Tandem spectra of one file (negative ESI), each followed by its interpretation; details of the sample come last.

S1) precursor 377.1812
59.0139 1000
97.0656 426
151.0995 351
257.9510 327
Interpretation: Ion formula probably C17H29O9-. The spectrum may be mixed. RT 624 s. Energy setting: 30.
Annotated peaks: 59.0139 = C2H3O2-; 97.0656 = C6H9O-

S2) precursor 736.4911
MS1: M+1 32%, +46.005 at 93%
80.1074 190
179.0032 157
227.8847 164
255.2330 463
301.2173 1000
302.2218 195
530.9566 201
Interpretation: A weak lead: PE 36:5, C41H72NO8P, [M-H]-. RT 624 s. Energy setting: 30.
Annotated peaks: 255.2330 = C16H31O2-; 301.2173 = C20H29O2-

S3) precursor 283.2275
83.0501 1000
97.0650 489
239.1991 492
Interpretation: Ion formula probably C17H31O3-. This ion alone may not settle the call. The spectrum may be mixed. RT 624 s. Energy setting: 30.
Annotated peaks: 83.0501 = C5H7O-; 97.0650 = C6H9O- (C11H22O2 lost)

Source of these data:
Acquired on: Thermo Orbitrap ID-X Tribrid
Sample: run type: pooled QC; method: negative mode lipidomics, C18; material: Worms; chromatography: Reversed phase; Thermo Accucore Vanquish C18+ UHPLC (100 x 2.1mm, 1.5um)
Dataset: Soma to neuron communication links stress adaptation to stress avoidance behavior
